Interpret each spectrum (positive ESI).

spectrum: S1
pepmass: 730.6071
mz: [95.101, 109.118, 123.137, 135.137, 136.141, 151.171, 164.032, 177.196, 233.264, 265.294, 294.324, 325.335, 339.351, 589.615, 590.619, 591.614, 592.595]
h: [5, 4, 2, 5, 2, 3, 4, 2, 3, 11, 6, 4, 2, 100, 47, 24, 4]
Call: Formula candidates: C42H85NO6P+ (60% of fragment height). tR 11.6 min.

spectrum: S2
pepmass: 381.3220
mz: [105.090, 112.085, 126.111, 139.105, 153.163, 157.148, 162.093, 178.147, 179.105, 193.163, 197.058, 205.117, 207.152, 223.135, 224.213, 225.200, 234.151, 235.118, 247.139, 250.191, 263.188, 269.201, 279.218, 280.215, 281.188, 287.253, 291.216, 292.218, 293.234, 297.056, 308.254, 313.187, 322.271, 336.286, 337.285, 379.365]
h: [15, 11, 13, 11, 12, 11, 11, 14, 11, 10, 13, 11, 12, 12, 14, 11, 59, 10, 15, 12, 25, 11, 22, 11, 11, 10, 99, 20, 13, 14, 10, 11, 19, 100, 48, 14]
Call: Formula candidates: C21H41N4O2+ (70% of fragment height). Fragments with one fitting formula: 153.163 C11H21+, 105.090 C5H13O2+. tR 12.3 min.

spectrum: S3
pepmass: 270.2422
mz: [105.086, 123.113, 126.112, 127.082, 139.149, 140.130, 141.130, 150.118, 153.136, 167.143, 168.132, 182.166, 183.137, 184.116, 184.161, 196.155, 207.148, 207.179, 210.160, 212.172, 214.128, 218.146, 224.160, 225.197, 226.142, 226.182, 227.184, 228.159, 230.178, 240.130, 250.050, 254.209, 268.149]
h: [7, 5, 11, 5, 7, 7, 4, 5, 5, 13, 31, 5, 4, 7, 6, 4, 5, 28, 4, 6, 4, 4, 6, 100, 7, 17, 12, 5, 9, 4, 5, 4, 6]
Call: Best ion formula, uncertain: C16H32NO2+. A better scan would help confirm this. Some main peaks are unassigned, so the spectrum may be mixed. tR 12.4 min.

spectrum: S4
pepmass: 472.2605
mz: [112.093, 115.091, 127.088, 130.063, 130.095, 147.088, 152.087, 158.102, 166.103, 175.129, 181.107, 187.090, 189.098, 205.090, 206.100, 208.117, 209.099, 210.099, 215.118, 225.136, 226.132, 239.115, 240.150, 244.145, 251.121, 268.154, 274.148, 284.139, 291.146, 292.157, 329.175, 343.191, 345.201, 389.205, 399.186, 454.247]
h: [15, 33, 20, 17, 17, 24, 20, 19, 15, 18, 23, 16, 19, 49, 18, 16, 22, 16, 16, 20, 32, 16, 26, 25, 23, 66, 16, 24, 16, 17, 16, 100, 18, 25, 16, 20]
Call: Neutral losses: H2O to 454.247. tR 4.1 min.

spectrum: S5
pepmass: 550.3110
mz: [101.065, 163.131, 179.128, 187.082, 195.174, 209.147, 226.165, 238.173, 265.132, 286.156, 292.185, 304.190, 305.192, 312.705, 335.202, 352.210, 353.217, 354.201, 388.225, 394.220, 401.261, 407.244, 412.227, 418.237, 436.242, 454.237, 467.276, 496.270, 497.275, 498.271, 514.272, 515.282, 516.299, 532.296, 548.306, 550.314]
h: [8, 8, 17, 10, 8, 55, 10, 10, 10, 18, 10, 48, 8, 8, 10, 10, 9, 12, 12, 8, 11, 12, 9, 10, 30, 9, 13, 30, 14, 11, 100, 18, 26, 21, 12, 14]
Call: Neutral losses: H2O to 532.296. Fragments with one fitting formula: 163.131 C8H19O3+. tR 4.9 min.

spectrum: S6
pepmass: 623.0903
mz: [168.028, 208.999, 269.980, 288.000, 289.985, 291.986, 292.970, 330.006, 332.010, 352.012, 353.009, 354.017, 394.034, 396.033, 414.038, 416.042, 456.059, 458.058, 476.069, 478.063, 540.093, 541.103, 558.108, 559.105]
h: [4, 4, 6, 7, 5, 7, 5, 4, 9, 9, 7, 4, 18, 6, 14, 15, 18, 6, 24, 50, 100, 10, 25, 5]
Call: Formula candidates: C18H29N2O18P2+ (100% of fragment height). tR 12.8 min.

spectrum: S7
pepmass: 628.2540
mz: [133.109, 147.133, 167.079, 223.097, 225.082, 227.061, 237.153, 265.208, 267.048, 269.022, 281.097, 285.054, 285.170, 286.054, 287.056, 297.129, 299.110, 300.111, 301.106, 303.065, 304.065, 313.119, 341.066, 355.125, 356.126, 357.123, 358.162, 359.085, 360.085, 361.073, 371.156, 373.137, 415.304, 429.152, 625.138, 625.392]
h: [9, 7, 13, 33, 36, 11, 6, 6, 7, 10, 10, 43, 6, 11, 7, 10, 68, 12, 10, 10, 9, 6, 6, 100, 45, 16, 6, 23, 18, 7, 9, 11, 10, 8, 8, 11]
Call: Likely siloxane background ion. A better scan would help confirm this. Estimated probability 0.67. tR 12.3 min.

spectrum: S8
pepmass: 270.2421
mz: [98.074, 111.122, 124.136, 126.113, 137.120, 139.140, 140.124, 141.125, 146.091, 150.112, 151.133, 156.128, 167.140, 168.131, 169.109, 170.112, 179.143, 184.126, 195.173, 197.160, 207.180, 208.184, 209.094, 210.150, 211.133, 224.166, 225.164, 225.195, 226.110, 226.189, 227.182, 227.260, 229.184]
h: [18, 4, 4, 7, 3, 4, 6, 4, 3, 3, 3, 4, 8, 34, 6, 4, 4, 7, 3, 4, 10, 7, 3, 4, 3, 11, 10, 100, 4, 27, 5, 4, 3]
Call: Best ion formula, uncertain: C16H32NO2+. A better scan would help confirm this. Some main peaks are unassigned, so the spectrum may be mixed. tR 12.9 min.

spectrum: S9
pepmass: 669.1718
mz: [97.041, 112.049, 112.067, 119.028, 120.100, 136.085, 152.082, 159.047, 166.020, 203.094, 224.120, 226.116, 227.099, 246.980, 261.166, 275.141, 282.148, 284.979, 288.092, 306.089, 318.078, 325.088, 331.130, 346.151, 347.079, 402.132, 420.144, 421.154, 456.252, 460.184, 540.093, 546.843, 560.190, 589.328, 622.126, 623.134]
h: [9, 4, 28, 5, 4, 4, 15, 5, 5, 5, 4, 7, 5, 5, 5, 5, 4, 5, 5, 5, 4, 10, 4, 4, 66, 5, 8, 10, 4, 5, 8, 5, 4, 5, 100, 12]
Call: Neutral losses: C2H6O to 623.134. Fragments with one fitting formula: 97.041 C4H5N2O+. tR 16.7 min.

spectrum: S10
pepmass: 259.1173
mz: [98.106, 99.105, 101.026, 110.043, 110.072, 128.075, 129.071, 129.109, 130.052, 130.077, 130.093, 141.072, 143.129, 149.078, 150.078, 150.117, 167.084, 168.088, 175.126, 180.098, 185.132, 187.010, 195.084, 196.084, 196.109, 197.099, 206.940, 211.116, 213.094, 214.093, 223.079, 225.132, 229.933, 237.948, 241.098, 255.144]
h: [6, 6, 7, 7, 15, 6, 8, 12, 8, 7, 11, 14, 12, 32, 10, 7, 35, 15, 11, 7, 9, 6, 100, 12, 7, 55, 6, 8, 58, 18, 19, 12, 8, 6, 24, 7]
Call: Best ion formula, uncertain: C12H19O6+. A better scan would help confirm this. Some main peaks are unassigned, so the spectrum may be mixed. tR 3.4 min.

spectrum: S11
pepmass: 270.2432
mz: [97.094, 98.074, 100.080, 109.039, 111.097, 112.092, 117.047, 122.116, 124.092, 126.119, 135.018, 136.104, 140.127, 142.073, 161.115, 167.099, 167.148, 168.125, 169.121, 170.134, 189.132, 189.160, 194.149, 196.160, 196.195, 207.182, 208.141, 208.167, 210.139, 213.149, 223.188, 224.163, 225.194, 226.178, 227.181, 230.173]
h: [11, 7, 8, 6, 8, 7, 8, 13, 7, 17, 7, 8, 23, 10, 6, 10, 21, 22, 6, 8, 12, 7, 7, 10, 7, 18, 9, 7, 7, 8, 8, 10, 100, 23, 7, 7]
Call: Best ion formula, uncertain: C16H32NO2+. A better scan would help confirm this. Some main peaks are unassigned, so the spectrum may be mixed. tR 14.0 min.

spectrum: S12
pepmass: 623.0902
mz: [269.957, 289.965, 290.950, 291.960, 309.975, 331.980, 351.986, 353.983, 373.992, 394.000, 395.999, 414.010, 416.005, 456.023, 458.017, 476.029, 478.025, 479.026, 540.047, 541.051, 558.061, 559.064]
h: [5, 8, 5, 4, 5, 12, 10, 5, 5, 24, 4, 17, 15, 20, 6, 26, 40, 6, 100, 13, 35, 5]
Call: Formula candidates: C18H29N2O18P2+ (100% of fragment height). tR 5.5 min.

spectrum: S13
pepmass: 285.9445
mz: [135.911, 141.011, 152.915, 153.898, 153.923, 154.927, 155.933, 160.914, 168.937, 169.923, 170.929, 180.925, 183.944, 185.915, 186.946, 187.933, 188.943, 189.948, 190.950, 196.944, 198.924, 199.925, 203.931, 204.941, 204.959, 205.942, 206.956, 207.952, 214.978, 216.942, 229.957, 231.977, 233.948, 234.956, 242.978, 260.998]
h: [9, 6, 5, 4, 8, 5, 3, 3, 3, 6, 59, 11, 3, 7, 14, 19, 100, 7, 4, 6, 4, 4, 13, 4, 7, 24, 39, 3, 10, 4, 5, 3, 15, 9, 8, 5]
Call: Likely inorganic or metal-containing ion. Estimated probability 0.80. tR 0.1 min.

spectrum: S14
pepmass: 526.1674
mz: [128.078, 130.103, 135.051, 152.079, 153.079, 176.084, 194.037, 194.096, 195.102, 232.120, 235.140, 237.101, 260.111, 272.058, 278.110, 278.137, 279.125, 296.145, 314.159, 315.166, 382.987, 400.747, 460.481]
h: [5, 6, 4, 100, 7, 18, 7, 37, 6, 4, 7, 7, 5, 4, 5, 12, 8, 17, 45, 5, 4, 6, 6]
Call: Formula candidates: C22H28N3O12+ (86% of fragment height). tR 17.6 min.

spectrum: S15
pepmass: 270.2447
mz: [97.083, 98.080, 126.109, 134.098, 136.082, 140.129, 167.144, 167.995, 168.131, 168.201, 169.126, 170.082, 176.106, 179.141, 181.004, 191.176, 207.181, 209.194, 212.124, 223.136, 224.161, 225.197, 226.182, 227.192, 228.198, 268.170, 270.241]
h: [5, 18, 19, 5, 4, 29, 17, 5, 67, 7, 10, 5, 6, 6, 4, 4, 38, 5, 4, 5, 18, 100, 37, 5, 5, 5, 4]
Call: Best ion formula, uncertain: C16H32NO2+. A better scan would help confirm this. Some main peaks are unassigned, so the spectrum may be mixed. tR 13.5 min.

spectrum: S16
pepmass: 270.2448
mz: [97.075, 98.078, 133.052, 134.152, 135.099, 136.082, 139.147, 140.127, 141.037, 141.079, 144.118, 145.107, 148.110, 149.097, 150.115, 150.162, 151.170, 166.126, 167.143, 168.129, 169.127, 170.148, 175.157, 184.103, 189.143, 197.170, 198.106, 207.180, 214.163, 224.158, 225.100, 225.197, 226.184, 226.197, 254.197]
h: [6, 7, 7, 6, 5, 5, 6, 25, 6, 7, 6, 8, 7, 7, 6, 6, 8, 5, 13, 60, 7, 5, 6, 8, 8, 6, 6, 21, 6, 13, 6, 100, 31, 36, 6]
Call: Best ion formula, uncertain: C16H32NO2+. A better scan would help confirm this. Some main peaks are unassigned, so the spectrum may be mixed. tR 12.5 min.

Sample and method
Species named by the depositors: Colostethus panamansis
Instrument: maXis
Sample: extract: ethyl acetate; setting: dorsal skin; medium: R2A broth
Project: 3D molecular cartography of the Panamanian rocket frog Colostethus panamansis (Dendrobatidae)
